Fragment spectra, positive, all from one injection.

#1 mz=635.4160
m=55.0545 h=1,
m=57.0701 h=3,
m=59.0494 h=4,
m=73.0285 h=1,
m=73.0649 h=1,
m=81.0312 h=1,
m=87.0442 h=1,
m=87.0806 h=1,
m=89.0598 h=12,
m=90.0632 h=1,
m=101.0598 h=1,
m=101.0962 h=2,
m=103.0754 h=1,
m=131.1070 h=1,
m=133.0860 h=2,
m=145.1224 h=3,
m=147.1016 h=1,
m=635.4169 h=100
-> Candidate ion formulas, none certain: C36H59O9+, score 0.84. If right, neutral C36H58O9, [M+H]+. If C36H59O9+: main product ions: 147.1016 C7H15O3+, 145.1224 C8H17O2+, 131.1070 C7H15O2+, 103.0754 C5H11O2+, 101.0962 C6H13O+, 101.0598 C5H9O2+, 87.0806 C5H11O+, 87.0442 C4H7O2+, 73.0649 C4H9O+, 73.0285 C3H5O2+, 59.0494 C3H7O+, 57.0701 C4H9+, 55.0545 C4H7+. RT = 1198 s

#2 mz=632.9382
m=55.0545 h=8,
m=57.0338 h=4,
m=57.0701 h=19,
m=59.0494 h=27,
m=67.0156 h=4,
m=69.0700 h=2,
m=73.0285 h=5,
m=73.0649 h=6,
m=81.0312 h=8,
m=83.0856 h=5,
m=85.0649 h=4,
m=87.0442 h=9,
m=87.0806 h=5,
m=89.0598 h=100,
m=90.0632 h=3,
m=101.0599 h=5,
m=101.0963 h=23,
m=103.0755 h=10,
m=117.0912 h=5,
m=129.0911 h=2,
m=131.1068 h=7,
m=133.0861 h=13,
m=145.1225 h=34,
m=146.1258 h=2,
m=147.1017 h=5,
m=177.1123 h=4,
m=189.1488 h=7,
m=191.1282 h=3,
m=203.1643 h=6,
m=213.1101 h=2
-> Low-mass fragments fit 103.0755 C5H11O2+, 101.0963 C6H13O+, 89.0598 C4H9O2+, 87.0806 C5H11O+, 87.0442 C4H7O2+, 83.0856 C6H11+, 73.0649 C4H9O+, 59.0494 C3H7O+, 57.0701 C4H9+, 55.0545 C4H7+. RT = 1198 s

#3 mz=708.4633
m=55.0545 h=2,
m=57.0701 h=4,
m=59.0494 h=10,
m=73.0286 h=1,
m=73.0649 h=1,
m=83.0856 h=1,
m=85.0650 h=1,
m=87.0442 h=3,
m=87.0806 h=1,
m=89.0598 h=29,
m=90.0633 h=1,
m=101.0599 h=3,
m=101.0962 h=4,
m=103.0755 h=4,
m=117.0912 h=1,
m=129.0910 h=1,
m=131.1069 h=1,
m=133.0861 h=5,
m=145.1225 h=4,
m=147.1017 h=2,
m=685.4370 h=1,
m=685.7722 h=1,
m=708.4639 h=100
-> Low-mass fragments fit 103.0755 C5H11O2+, 101.0962 C6H13O+, 101.0599 C5H9O2+, 89.0598 C4H9O2+, 87.0442 C4H7O2+, 59.0494 C3H7O+, 57.0701 C4H9+, 55.0545 C4H7+. RT = 1199 s

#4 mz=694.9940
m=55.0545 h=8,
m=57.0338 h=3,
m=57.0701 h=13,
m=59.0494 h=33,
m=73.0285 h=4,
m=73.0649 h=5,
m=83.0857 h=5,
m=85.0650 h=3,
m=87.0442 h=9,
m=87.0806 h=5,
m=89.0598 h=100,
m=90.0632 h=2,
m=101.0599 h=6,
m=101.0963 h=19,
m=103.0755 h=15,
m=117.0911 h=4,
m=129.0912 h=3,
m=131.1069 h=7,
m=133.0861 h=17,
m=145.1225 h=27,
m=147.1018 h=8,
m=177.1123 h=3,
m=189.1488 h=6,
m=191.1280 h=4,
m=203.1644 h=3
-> Low-mass fragments fit 131.1069 C7H15O2+, 103.0755 C5H11O2+, 101.0963 C6H13O+, 101.0599 C5H9O2+, 89.0598 C4H9O2+, 87.0442 C4H7O2+, 59.0494 C3H7O+, 57.0701 C4H9+, 55.0545 C4H7+. RT = 1200 s

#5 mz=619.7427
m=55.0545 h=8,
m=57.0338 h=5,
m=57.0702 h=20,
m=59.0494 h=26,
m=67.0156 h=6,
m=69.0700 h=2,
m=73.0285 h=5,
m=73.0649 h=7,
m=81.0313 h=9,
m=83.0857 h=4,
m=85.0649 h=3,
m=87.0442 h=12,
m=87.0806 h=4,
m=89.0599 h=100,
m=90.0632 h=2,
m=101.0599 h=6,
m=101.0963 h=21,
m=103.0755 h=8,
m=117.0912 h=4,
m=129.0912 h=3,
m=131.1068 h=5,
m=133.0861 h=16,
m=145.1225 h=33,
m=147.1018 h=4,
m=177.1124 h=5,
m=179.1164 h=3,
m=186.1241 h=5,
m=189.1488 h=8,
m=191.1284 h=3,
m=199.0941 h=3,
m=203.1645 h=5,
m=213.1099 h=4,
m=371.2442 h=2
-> Low-mass fragments fit 145.1225 C8H17O2+, 133.0861 C6H13O3+, 101.0963 C6H13O+, 101.0599 C5H9O2+, 89.0599 C4H9O2+, 87.0442 C4H7O2+, 73.0649 C4H9O+, 73.0285 C3H5O2+, 59.0494 C3H7O+, 57.0702 C4H9+, 55.0545 C4H7+. RT = 1200 s

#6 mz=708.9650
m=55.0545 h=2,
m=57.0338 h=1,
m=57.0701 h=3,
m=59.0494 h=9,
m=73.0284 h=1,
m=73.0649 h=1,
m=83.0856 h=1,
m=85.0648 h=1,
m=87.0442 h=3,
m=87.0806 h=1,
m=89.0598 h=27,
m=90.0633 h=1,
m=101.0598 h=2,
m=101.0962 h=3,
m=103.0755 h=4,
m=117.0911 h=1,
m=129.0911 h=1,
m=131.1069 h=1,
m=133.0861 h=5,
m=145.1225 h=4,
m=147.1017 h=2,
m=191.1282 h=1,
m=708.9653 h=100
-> Low-mass fragments fit 103.0755 C5H11O2+, 101.0962 C6H13O+, 89.0598 C4H9O2+, 87.0442 C4H7O2+, 59.0494 C3H7O+, 57.0701 C4H9+, 55.0545 C4H7+. RT = 1201 s

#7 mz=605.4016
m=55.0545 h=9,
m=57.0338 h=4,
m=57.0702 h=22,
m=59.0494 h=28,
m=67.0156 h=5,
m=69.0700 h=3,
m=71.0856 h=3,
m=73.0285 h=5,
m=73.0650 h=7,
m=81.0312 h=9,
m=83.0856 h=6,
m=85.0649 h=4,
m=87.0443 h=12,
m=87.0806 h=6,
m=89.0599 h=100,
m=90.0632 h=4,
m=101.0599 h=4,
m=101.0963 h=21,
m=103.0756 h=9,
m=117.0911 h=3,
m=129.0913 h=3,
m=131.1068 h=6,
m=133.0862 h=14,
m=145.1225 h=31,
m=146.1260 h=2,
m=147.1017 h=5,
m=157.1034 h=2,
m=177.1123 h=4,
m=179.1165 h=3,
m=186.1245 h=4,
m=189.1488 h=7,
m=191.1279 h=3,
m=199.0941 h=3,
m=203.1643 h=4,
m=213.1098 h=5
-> Candidate ion formulas, none certain: C33H58NaO8+, score 0.17. Low-mass fragments fit 145.1225 C8H17O2+, 133.0862 C6H13O3+, 103.0756 C5H11O2+, 101.0963 C6H13O+, 89.0599 C4H9O2+, 87.0806 C5H11O+, 87.0443 C4H7O2+, 83.0856 C6H11+, 73.0650 C4H9O+, 73.0285 C3H5O2+, 59.0494 C3H7O+, 57.0702 C4H9+, 55.0545 C4H7+. RT = 1202 s

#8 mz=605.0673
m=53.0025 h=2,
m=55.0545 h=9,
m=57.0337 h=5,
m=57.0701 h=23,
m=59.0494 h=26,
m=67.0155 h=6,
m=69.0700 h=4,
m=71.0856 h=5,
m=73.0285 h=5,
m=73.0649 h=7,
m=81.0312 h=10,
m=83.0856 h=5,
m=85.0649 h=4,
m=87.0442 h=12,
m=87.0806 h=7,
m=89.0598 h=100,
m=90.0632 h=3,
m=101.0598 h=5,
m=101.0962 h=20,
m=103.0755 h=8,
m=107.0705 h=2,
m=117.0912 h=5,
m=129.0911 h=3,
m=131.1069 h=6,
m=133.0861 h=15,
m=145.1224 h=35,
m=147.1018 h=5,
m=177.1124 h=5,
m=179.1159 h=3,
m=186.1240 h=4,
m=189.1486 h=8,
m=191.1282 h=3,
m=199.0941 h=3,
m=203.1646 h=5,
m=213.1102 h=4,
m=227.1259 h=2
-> Candidate ion formulas, none certain: C24H23NaO15P+, score 0.11. Low-mass fragments fit 131.1069 C7H15O2+, 103.0755 C5H11O2+, 101.0962 C6H13O+, 89.0598 C4H9O2+, 87.0806 C5H11O+, 87.0442 C4H7O2+, 83.0856 C6H11+, 73.0649 C4H9O+, 73.0285 C3H5O2+, 59.0494 C3H7O+, 57.0701 C4H9+, 55.0545 C4H7+. RT = 1202 s

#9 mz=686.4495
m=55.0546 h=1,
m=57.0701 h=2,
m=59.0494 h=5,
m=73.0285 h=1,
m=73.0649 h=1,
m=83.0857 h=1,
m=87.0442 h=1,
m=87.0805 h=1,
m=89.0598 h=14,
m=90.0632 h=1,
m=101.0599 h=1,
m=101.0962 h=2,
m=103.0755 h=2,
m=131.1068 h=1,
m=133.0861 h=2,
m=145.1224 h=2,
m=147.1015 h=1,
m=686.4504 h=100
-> Candidate ion formulas, none certain: C36H64NO11+, score 0.25. Low-mass fragments fit 101.0599 C5H9O2+, 89.0598 C4H9O2+, 87.0442 C4H7O2+, 73.0285 C3H5O2+, 59.0494 C3H7O+, 57.0701 C4H9+, 55.0546 C4H7+. RT = 1203 s

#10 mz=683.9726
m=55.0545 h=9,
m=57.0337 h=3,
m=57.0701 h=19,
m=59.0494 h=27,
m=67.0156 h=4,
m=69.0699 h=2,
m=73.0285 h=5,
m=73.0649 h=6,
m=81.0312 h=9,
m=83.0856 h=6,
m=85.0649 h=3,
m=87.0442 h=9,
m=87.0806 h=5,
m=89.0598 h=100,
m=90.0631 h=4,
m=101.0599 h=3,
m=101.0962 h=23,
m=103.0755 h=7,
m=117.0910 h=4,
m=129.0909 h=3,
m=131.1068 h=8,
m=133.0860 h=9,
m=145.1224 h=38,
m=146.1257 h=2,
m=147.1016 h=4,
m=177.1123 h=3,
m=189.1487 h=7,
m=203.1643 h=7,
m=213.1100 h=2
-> Low-mass fragments fit 101.0962 C6H13O+, 89.0598 C4H9O2+, 87.0442 C4H7O2+, 83.0856 C6H11+, 73.0285 C3H5O2+, 59.0494 C3H7O+, 57.0701 C4H9+, 55.0545 C4H7+. RT = 1203 s

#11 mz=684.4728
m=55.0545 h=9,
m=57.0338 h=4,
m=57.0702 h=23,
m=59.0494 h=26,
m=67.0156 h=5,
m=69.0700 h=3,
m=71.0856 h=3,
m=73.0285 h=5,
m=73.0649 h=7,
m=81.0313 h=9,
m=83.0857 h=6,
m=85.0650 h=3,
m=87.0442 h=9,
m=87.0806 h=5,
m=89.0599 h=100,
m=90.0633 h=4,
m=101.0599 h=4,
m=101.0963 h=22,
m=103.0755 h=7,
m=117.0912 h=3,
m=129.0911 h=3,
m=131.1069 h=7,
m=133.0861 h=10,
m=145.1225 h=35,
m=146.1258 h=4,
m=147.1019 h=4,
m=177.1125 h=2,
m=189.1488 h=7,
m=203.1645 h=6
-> Low-mass fragments fit 131.1069 C7H15O2+, 103.0755 C5H11O2+, 101.0963 C6H13O+, 89.0599 C4H9O2+, 87.0806 C5H11O+, 87.0442 C4H7O2+, 83.0857 C6H11+, 59.0494 C3H7O+, 57.0702 C4H9+, 55.0545 C4H7+. RT = 1204 s

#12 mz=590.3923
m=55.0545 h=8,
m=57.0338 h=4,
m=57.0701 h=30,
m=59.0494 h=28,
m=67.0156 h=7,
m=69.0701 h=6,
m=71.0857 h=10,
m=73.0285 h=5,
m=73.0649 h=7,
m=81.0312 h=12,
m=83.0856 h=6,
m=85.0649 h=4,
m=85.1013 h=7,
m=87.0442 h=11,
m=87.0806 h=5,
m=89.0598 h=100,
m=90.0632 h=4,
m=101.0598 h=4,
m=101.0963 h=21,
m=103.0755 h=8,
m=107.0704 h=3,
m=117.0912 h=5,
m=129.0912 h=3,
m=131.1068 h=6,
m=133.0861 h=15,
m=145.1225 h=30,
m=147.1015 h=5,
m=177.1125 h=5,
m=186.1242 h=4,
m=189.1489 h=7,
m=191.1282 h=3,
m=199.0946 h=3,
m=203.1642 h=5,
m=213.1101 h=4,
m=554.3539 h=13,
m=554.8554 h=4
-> Candidate ion formulas, none certain: C30H56NO10+, score 0.09. Low-mass fragments fit 133.0861 C6H13O3+, 117.0912 C6H13O2+, 101.0963 C6H13O+, 89.0598 C4H9O2+, 87.0806 C5H11O+, 87.0442 C4H7O2+, 85.1013 C6H13+, 83.0856 C6H11+, 73.0649 C4H9O+, 71.0857 C5H11+, 69.0701 C5H9+, 59.0494 C3H7O+, 57.0701 C4H9+, 55.0545 C4H7+. RT = 1204 s

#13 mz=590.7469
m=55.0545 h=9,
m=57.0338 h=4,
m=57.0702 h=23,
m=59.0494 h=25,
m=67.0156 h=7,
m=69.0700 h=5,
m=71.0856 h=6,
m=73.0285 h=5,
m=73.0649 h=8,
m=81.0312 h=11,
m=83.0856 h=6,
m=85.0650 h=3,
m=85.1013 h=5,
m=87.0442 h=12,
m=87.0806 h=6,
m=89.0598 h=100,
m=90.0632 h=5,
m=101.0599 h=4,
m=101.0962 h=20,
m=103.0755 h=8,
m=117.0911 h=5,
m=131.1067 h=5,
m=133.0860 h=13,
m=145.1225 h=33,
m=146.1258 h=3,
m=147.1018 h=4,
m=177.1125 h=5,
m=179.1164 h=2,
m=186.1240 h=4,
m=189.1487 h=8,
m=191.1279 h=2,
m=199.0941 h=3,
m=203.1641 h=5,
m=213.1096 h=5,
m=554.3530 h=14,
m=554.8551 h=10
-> Low-mass fragments fit 103.0755 C5H11O2+, 101.0962 C6H13O+, 89.0598 C4H9O2+, 87.0806 C5H11O+, 87.0442 C4H7O2+, 83.0856 C6H11+, 73.0285 C3H5O2+, 71.0856 C5H11+, 69.0700 C5H9+, 59.0494 C3H7O+, 57.0702 C4H9+, 55.0545 C4H7+. RT = 1205 s

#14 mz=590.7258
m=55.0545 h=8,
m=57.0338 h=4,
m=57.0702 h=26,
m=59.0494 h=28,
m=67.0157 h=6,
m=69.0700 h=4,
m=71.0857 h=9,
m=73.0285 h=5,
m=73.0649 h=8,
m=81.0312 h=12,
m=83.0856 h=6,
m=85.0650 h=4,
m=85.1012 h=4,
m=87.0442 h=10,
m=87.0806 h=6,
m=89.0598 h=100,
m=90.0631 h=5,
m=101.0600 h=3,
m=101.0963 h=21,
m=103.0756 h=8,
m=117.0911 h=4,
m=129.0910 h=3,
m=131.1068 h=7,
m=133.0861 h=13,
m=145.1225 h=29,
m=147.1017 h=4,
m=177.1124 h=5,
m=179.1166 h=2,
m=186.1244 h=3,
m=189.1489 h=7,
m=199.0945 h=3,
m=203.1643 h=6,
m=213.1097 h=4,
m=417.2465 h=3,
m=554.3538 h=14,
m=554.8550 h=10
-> Low-mass fragments fit 103.0756 C5H11O2+, 101.0963 C6H13O+, 89.0598 C4H9O2+, 87.0806 C5H11O+, 87.0442 C4H7O2+, 83.0856 C6H11+, 73.0649 C4H9O+, 73.0285 C3H5O2+, 71.0857 C5H11+, 59.0494 C3H7O+, 57.0702 C4H9+, 55.0545 C4H7+. RT = 1205 s

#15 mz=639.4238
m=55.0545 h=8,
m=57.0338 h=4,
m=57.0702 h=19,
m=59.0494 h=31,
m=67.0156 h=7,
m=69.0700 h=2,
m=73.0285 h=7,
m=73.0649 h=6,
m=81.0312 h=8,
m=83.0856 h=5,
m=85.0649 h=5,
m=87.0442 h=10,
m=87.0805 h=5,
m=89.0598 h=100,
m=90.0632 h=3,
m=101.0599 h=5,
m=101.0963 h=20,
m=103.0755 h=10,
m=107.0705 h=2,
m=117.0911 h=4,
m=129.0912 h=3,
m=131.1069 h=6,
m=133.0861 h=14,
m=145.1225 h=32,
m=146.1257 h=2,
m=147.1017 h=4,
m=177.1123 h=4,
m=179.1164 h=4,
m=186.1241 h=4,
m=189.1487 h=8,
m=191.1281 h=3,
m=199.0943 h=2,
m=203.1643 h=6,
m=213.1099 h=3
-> Candidate ion formulas, none certain: C34H59N2O9+, score 0.10. Low-mass fragments fit 131.1069 C7H15O2+, 103.0755 C5H11O2+, 101.0963 C6H13O+, 101.0599 C5H9O2+, 89.0598 C4H9O2+, 87.0442 C4H7O2+, 85.0649 C5H9O+, 73.0649 C4H9O+, 73.0285 C3H5O2+, 59.0494 C3H7O+, 57.0702 C4H9+, 55.0545 C4H7+. RT = 1206 s

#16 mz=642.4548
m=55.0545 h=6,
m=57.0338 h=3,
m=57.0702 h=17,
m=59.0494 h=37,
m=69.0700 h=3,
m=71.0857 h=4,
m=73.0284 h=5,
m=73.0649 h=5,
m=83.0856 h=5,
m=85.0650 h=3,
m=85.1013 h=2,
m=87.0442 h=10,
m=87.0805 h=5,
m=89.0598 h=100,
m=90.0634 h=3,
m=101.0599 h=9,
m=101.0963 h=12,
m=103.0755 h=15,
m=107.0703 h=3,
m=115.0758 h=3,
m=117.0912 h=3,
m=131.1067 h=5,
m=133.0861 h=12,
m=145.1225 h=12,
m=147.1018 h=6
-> Candidate ion formulas, none certain: C35H64NO9+, score 0.14. Low-mass fragments fit 147.1018 C7H15O3+, 101.0963 C6H13O+, 101.0599 C5H9O2+, 89.0598 C4H9O2+, 87.0442 C4H7O2+, 83.0856 C6H11+, 59.0494 C3H7O+, 57.0702 C4H9+, 55.0545 C4H7+. RT = 1207 s

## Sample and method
Acquired on: Q Exactive HF
Setting: river, Luxembourg monitoring
Material: river surface water
Extract: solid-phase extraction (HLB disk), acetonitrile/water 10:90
Method: LC-HRMS Q Exactive HF, positive mode
Dataset: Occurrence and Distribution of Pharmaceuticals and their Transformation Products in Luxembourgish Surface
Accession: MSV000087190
